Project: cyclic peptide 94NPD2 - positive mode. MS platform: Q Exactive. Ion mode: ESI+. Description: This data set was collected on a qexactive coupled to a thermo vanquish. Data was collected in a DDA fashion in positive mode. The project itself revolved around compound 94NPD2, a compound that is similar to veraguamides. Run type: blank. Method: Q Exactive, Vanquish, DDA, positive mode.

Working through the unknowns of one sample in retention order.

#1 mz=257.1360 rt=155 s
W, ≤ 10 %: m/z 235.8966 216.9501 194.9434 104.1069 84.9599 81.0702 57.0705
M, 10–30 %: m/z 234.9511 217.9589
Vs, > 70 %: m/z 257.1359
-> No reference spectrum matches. Formula: undetermined. Small ions: 104.1069 C5H14NO+, 57.0705 C4H9+.

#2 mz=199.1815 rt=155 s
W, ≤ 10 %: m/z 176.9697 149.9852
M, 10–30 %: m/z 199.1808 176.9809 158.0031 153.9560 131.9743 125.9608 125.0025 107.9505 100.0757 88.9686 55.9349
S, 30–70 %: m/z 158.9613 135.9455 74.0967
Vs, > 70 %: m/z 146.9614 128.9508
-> Ion formula probably C11H23N2O+. A better scan would help confirm this. Much of the strong signal is not assigned to this ion.

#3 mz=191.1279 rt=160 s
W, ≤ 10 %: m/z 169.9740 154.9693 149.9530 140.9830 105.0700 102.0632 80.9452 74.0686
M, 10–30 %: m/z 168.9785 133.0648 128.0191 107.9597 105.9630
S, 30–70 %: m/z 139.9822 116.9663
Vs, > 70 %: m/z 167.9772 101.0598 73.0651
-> C9H19O4+; most likely C9H18O4 as [M+H]+. No structure assigned. Much of the strong signal is not assigned to this ion.

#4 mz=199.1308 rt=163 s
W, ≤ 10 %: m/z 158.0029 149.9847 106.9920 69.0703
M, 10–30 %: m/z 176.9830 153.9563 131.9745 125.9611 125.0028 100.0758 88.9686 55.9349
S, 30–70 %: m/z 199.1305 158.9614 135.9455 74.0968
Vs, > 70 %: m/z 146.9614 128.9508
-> Ion formula probably C9H20NaO3+. This ion alone may not settle the call. Much of the strong signal is not assigned to this ion.

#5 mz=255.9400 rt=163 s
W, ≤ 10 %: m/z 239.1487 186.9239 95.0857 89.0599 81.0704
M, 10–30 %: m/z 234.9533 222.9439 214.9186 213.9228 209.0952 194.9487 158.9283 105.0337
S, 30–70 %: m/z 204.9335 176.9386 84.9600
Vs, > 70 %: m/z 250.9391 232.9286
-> Likely inorganic or metal-containing ion.

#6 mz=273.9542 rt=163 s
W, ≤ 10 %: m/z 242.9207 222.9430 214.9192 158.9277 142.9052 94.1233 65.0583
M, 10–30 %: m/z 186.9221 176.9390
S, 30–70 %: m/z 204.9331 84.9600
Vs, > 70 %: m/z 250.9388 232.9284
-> Likely inorganic or metal-containing ion.

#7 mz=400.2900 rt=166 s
W, ≤ 10 %: m/z 383.2649 [C18H39O8+ (loss of NH3)] 250.9377 242.8455 205.1437 177.1117 [C8H17O4+] 161.1174 [C8H17O3+] 111.0439 90.0633 80.0549 73.0289 [C3H5O2+] 71.0855
M, 10–30 %: m/z 147.1020 [C7H15O3+] 101.0598 [C5H9O2+] 87.0441 [C4H7O2+]
S, 30–70 %: m/z 133.0861 [C6H13O3+] 103.0754 [C5H11O2+] 59.0497 [C3H7O+]
Vs, > 70 %: m/z 89.0598 [C4H9O2+]
-> Ion formula probably C18H42NO8+.

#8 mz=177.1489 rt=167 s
W, ≤ 10 %: m/z 172.9529 155.9750 146.9614 135.9453 119.0490 88.0217 60.0531
M, 10–30 %: m/z 128.9509
Vs, > 70 %: m/z 59.0497 [C3H7O+ (loss of C6H14O2)]
-> Ion formula probably C9H21O3+. Likely class: Organooxygen compounds.

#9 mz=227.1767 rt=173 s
W, ≤ 10 %: m/z 210.1687 186.9563 146.9614 128.9511 101.1155 83.0859 [C6H11+ (loss of C6H12N2O2)] 55.0548 [C4H7+ (loss of C8H16N2O2)]
M, 10–30 %: m/z 209.1652 [C12H21N2O+ (loss of H2O)] 181.9508 163.9403 163.0019 90.9768 84.9598
S, 30–70 %: m/z 227.1760 [C12H23N2O2+ precursor]
Vs, > 70 %: m/z 100.1122 [C6H14N+ (loss of C6H9NO2)]
-> Ion formula probably C12H23N2O2+.
Structure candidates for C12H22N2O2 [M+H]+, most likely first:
- 1,8-diazacyclotetradecane-2,7-dione, O=C1CCCCC(=O)NCCCCCCN1 (39%)
- something else (61%)

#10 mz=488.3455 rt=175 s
W, ≤ 10 %: m/z 471.3143 447.3458 191.1280 [C9H19O4+] 161.1176 145.0855 117.0548 [C5H9O3+] 107.0699 73.0288
M, 10–30 %: m/z 101.0598 [C5H9O2+] 87.0442 [C4H7O2+]
S, 30–70 %: m/z 147.1017 [C7H15O3+] 133.0860 [C6H13O3+] 103.0756 [C5H11O2+] 59.0497 [C3H7O+]
Vs, > 70 %: m/z 89.0599 [C4H9O2+]
-> C22H50NO10+; most likely C22H46O10 as [M+NH4]+. No structure assigned. Likely class: Organooxygen compounds. A better scan would help confirm this.
Structure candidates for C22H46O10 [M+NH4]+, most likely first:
- CCCOCCOCCOCCOCCOCCOCCOCCOCCOCCOC (25%)
- COCCOCCOCCOCCOCCOCCOCCOCCOCCOC(C)C (10%)
- something else (65%)

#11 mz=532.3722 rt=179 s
W, ≤ 10 %: m/z 302.6873 191.1282 177.1129 101.0598 [C5H9O2+] 90.0635
M, 10–30 %: m/z 147.1021 [C7H15O3+] 117.0549 [C5H9O3+] 103.0753 [C5H11O2+] 87.0444 [C4H7O2+]
S, 30–70 %: m/z 133.0861 [C6H13O3+] 59.0497 [C3H7O+]
Vs, > 70 %: m/z 89.0599 [C4H9O2+]
-> C24H54NO11+; most likely C24H50O11 as [M+NH4]+. No structure assigned. Likely class: Organooxygen compounds.
Structure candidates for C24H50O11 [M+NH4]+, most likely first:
- COCCOCCOCCOCCOCCOCCOCCOCCOCCOCCOC(C)C (17%)
- something else (83%)

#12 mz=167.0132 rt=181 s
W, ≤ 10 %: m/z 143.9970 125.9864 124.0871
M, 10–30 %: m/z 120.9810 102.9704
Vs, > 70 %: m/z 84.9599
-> Likely inorganic or metal-containing ion.

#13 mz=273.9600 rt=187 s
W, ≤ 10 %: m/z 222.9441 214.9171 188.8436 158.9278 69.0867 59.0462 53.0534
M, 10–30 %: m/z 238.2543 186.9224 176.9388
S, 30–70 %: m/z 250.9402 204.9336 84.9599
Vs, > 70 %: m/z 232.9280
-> Likely inorganic or metal-containing ion.

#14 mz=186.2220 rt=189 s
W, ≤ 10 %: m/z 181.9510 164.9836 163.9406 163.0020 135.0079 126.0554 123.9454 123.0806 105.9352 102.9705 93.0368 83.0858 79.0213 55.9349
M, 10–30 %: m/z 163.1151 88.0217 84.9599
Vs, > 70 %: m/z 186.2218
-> Ion formula probably C12H28N+. The call may need more than this one scan.

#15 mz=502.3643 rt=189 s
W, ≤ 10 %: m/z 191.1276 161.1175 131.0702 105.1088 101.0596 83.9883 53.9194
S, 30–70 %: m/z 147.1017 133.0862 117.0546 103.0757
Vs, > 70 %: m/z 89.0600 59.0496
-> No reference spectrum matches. Formula: undetermined. Small ions: 89.0600 C4H9O2+, 59.0496 C3H7O+. Commonly read as 89.0600 (polyethylene glycol unit), though other structures fit.

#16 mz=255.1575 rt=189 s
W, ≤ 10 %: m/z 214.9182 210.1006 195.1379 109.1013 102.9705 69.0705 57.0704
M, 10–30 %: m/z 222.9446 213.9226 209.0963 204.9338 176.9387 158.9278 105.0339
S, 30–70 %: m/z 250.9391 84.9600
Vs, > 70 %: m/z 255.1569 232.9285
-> Likely inorganic or metal-containing ion.

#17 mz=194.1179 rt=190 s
W, ≤ 10 %: m/z 177.0549 172.9774 172.9525 170.9738 149.9619 149.0597 [C9H9O2+ (loss of C2H7N)] 136.0479 131.9510 125.9642 110.0715 109.9588
M, 10–30 %: m/z 131.9747 89.0600 58.0656 [C3H8N+ (loss of C8H8O2)]
S, 30–70 %: m/z 138.0663 135.0442 [C8H7O2+ (loss of C3H9N)] 113.9639
Vs, > 70 %: m/z 194.1178 [C11H16NO2+ precursor]
-> Ion formula probably C11H16NO2+. A better scan would help confirm this.
Structure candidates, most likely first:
- (4-carboxyphenyl)methyl-trimethylazanium, C[N+](C)(C)Cc1ccc(C(=O)O)cc1 as [M]+ (7%)
- 1,3-Benzodioxolylbutanamine, CCC(N)Cc1ccc2c(c1)OCO2 as [M+H]+ (3%)
- something else (90%)

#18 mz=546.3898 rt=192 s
W, ≤ 10 %: m/z 541.2119 435.3017 425.9387 262.9099 248.2608 191.1280 [C9H19O4+] 161.1178 [C8H17O3+] 101.0596 [C5H9O2+] 87.0444 [C4H7O2+] 75.8742
M, 10–30 %: m/z 117.0547 [C5H9O3+] 103.0754 [C5H11O2+]
S, 30–70 %: m/z 147.1018 [C7H15O3+] 133.0859 [C6H13O3+] 59.0497 [C3H7O+]
Vs, > 70 %: m/z 89.0598 [C4H9O2+]
-> Ion formula probably C25H56NO11+. Likely class: Organooxygen compounds.
Structure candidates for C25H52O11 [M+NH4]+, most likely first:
- CCCCOCCOCCOCCOCCOCCOCCOCCOCCOCCOCCOC (24%)
- something else (76%)

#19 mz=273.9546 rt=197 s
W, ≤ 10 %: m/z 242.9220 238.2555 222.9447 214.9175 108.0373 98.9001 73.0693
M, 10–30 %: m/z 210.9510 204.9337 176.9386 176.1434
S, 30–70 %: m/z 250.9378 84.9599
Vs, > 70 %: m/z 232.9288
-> Likely inorganic or metal-containing ion.

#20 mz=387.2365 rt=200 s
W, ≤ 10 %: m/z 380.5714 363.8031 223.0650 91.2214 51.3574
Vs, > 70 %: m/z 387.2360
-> Composition C18H36NaO7+; not identified further. This ion alone may not settle the call.

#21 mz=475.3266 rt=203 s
W, ≤ 10 %: m/z 341.8340 269.0934 247.2558 150.0550 [C8H8NO2+] 132.0445 [C8H6NO+] 117.0911 [C6H13O2+] 99.0806 [C6H11O+] 93.0547 [C3H9O3+] 81.0703 [C6H9+] 75.0445 [C3H7O2+]
M, 10–30 %: m/z 135.1015 [C6H15O3+]
Vs, > 70 %: m/z 475.3260 [C24H44N4NaO4+ precursor]
-> Ion formula probably C24H44N4NaO4+. This ion alone may not settle the call.

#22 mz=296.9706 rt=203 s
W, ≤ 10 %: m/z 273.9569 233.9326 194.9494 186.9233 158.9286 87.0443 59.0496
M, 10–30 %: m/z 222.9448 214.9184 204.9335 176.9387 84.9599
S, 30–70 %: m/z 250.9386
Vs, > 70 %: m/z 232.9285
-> Likely inorganic or metal-containing ion.

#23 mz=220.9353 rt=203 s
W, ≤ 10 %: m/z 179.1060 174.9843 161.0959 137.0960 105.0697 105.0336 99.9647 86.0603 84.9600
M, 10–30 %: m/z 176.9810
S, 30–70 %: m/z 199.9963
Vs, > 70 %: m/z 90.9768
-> Likely inorganic or metal-containing ion.

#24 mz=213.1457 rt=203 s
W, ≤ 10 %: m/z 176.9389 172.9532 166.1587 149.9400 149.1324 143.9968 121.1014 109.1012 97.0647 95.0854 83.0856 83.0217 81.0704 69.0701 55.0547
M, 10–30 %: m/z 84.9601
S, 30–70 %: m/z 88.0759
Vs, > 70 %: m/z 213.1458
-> Composition C10H22NaO3+; not identified further. This ion alone may not settle the call.

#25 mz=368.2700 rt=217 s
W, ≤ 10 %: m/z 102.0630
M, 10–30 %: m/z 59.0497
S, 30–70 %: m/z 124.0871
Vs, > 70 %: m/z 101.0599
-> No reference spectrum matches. Ranked ion formulas (unconfirmed): C23H34N3O+ (79% of fragment height). The first would be C23H33N3O as [M+H]+. If C23H34N3O+: assigned ions: 124.0871 C6H10N3+, 59.0497 C3H7O+.
